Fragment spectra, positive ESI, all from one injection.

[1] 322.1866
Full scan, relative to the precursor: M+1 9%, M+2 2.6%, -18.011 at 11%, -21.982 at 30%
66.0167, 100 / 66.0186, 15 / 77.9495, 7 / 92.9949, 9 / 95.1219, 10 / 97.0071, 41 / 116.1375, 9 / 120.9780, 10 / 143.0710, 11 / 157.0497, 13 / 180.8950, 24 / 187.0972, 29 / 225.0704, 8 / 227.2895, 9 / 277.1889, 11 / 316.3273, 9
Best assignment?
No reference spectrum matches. Formula: undetermined. Small ions: 143.0710 C7H11O3+. Observed at 34.5 min. Energy setting: 27.5.

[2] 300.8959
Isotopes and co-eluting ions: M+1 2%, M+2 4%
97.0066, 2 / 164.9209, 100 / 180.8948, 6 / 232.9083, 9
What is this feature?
Reads as inorganic or metal-containing ion. (p = 0.80). Observed at 34.6 min. Energy setting: 27.5.

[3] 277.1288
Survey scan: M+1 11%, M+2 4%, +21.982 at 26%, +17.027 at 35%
57.0708, 4 C4H9+ / 90.9774, 3 / 97.0075, 10 / 104.0736, 4 / 115.9341, 3 / 133.0499, 9 C5H9O4+ loss of C7H12O3 / 157.0499, 100 C7H9O4+ loss of C5H12O3 / 164.9212, 4 / 217.1073, 6 C10H17O5+ loss of C2H4O2 / 272.8901, 4
Annotation?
Likely Triethyl citrate, CCOC(=O)CC(O)(CC(=O)OCC)C(=O)OCC (C12H20O7, [M+H]+). Class: Carboxylic acids and derivatives. (p = 0.85). Observed at 34.6 min. Energy setting: 27.5.
Candidates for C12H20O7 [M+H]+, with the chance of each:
Triethyl citrate, CCOC(=O)CC(O)(CC(=O)OCC)C(=O)OCC 0.85
other 0.15

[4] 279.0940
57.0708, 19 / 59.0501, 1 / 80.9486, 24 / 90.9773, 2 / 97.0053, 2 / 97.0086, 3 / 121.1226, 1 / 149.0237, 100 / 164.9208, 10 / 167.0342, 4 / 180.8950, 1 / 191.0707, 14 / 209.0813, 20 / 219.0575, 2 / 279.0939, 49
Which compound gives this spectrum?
Best ion formula, uncertain: C18H16OP+. Some main peaks are unassigned, so the spectrum may be mixed. The spectrum may be mixed. Observed at 34.5 min. Energy setting: 27.5.

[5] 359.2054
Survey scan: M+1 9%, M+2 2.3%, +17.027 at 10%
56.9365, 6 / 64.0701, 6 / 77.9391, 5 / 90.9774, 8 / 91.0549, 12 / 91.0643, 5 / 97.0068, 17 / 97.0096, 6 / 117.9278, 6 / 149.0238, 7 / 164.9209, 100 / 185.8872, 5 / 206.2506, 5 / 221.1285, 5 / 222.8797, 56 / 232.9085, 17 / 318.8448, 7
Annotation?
Best ion formula, uncertain: C21H28NO4+. What was isolated is the M+1 isotope of that ion. Observed at 34.5 min. Energy setting: 27.5.

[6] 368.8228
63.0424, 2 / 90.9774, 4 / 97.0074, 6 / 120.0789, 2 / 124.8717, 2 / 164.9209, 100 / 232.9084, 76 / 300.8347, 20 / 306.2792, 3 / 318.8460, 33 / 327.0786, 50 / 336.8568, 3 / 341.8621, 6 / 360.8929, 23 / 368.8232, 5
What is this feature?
Reads as inorganic or metal-containing ion. (p = 0.80) The spectrum may be mixed. Observed at 34.5 min. Energy setting: 27.5.

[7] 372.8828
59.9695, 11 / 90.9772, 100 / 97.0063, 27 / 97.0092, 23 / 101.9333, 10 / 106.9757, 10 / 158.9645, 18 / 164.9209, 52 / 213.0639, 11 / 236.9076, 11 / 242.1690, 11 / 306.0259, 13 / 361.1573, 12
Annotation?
Reads as inorganic or metal-containing ion. (p = 0.80) The spectrum may be mixed. Observed at 34.5 min. Energy setting: 27.5.

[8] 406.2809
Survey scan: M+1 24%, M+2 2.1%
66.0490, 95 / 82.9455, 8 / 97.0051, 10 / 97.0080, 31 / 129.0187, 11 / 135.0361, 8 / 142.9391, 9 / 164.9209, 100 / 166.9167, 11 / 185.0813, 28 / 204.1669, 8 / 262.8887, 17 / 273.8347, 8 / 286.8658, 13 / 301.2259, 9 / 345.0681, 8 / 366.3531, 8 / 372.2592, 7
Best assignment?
Best ion formula, uncertain: C20H40NO7+. This spectrum alone may not be enough to confirm it. Some main peaks are unassigned, so the spectrum may be mixed. Observed at 34.5 min. Energy setting: 27.5.

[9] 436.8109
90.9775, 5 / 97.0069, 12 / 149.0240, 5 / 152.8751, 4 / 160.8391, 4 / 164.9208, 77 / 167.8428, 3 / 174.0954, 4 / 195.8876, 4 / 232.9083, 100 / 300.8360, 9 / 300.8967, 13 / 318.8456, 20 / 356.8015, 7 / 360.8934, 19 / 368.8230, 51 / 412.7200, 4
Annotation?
Reads as inorganic or metal-containing ion. (p = 0.80) The spectrum may be mixed. Observed at 34.5 min. Energy setting: 27.5.

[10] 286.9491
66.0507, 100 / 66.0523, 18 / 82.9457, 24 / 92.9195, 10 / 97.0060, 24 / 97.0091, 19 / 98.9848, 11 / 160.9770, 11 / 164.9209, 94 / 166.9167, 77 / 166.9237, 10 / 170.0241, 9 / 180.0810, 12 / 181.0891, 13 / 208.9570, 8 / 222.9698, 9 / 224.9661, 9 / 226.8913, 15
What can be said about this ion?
Reads as inorganic or metal-containing ion. This scan alone may not settle the call. (p = 0.78) The spectrum may be mixed. Observed at 34.6 min. Energy setting: 27.5.

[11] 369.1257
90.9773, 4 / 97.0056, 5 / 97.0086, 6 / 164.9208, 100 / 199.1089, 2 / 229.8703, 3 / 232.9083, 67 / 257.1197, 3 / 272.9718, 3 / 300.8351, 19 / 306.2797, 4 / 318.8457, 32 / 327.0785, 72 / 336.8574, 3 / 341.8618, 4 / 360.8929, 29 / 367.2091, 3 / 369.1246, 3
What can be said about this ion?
The ion is C21H22O4P+. This scan alone may not settle the call. Some main peaks are unassigned, so the spectrum may be mixed. The spectrum may be mixed. Observed at 34.5 min. Energy setting: 27.5.

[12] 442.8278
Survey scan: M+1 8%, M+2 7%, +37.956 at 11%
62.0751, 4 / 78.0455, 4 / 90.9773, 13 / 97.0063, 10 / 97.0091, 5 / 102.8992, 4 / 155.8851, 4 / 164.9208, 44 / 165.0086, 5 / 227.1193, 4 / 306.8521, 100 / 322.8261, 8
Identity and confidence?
Reads as inorganic or metal-containing ion. (p = 0.80). Observed at 34.6 min. Energy setting: 27.5.

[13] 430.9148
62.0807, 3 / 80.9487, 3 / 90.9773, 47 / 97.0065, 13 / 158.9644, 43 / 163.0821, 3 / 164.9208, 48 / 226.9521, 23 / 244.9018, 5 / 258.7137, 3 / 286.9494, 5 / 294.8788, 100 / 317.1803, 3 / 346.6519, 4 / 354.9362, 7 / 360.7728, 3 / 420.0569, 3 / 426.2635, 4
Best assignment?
Reads as inorganic or metal-containing ion. (p = 0.80) The spectrum may be mixed. Observed at 34.5 min. Energy setting: 27.5.

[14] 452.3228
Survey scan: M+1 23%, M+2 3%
89.0603, 44 C4H9O2+ / 90.9774, 8 / 97.0073, 14 / 101.0966, 10 C6H13O+ / 107.0708, 16 C4H11O3+ / 145.1227, 68 C8H17O2+ / 155.0706, 67 C8H11O3+ / 157.0863, 14 C8H13O3+ / 163.1331, 100 C8H19O3+ / 164.9207, 15 / 173.0809, 9 C8H13O4+ / 217.1075, 23 C10H17O5+ / 248.8825, 10 / 255.1594, 18 / 261.1341, 9 / 317.1966, 34 / 340.8050, 9 / 384.7953, 13
Best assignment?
[M+NH4]+ of C22H42O8; best candidate, uncertain: Bis[2-(2-butoxyethoxy)ethyl] hexandioate, CCCCOCCOCCOC(=O)CCCCC(=O)OCCOCCOCCCC. (p = 0.69). Observed at 34.6 min. Energy setting: 27.5.
Candidates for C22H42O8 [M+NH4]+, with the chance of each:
Bis[2-(2-butoxyethoxy)ethyl] hexandioate, CCCCOCCOCCOC(=O)CCCCC(=O)OCCOCCOCCCC 0.69
other 0.31

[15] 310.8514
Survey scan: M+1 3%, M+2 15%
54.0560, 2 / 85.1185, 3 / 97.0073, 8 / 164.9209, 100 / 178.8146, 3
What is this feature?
Reads as inorganic or metal-containing ion. This scan alone may not settle the call. (p = 0.78). Observed at 34.6 min. Energy setting: 27.5.

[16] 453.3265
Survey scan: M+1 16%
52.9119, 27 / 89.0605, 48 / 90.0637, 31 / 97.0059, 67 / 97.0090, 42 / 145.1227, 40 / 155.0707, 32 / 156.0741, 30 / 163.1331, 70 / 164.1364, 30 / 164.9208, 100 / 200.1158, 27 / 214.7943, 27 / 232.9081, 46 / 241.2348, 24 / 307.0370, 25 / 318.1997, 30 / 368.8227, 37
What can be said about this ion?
Best ion formula, uncertain: C22H46NO8+. What was isolated is the M+1 isotope of that ion. Observed at 34.5 min. Energy setting: 27.5.

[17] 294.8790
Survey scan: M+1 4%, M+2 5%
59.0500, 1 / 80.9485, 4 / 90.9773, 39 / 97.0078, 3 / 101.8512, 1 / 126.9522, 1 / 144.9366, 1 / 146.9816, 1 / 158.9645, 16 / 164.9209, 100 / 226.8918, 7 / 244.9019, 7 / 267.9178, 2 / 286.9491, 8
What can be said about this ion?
Reads as inorganic or metal-containing ion. (p = 0.80). Observed at 34.5 min. Energy setting: 27.5.

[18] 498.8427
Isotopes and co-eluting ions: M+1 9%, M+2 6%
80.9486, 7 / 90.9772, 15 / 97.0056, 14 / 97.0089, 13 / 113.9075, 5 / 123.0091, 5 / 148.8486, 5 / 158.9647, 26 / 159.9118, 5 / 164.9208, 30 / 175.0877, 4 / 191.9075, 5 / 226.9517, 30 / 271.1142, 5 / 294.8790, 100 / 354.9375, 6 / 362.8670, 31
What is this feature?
Reads as inorganic or metal-containing ion. (p = 0.80). Observed at 34.6 min. Energy setting: 27.5.

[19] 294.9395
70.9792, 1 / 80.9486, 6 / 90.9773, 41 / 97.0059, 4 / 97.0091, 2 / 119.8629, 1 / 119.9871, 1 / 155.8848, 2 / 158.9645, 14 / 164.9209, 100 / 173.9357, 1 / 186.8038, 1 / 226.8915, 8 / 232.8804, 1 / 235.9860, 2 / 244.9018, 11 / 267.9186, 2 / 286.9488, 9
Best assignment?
Reads as inorganic or metal-containing ion. This scan alone may not settle the call. (p = 0.78) The spectrum may be mixed. Observed at 34.5 min. Energy setting: 27.5.

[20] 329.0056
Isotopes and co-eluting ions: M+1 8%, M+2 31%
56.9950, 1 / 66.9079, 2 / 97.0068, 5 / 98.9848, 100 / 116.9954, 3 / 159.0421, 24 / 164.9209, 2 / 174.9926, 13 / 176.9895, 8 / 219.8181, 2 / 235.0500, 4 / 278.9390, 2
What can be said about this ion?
Best ion formula, uncertain: C9H19Cl3O4P+. What was isolated is the M+2 isotope of that ion. Observed at 34.6 min. Energy setting: 27.5.

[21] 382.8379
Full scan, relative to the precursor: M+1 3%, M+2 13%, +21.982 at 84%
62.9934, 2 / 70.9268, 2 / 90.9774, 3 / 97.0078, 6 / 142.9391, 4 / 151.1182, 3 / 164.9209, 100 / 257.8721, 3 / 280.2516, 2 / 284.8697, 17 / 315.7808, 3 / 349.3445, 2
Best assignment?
Reads as inorganic or metal-containing ion. (p = 0.80). Observed at 34.5 min. Energy setting: 27.5.

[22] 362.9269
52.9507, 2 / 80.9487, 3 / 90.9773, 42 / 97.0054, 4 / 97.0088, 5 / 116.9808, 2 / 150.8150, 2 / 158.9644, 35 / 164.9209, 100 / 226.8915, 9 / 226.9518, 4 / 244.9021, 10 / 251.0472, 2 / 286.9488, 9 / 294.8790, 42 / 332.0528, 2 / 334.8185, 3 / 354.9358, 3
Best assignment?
Reads as inorganic or metal-containing ion. (p = 0.80) The spectrum may be mixed. Observed at 34.6 min. Energy setting: 27.5.

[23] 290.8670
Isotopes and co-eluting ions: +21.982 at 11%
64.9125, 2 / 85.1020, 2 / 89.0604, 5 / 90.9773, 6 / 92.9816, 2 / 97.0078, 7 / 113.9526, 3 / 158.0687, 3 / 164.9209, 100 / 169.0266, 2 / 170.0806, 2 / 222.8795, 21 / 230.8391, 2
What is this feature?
Reads as inorganic or metal-containing ion. (p = 0.80). Observed at 34.5 min. Energy setting: 27.5.

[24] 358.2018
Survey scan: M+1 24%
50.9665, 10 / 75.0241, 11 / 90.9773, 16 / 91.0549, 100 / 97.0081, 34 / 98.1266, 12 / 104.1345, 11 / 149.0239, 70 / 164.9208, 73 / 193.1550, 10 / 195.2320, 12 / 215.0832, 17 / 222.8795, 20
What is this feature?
Best ion formula, uncertain: C21H28NO4+. This scan alone may not settle the call. Some main peaks are unassigned, so the spectrum may be mixed. Observed at 34.5 min. Energy setting: 27.5.

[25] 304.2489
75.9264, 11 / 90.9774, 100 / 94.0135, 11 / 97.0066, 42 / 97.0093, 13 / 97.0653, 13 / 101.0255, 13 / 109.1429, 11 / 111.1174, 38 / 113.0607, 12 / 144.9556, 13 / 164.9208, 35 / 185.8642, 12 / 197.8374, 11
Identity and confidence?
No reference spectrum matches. Formula: undetermined. Small ions: 111.1174 C8H15+, 97.0653 C6H9O+. The spectrum may be mixed. Observed at 34.5 min. Energy setting: 27.5.

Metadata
Organism: Homo sapiens
Mass spectrometer: Thermo Q Exactive Orbitrap
Time: day 0
Extract: hexane phase
Method: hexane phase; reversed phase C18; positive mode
Material: Adipocyte spheroids
Strain: TERT-hWA
Treatment: adipogenic differentiation cocktail
Study: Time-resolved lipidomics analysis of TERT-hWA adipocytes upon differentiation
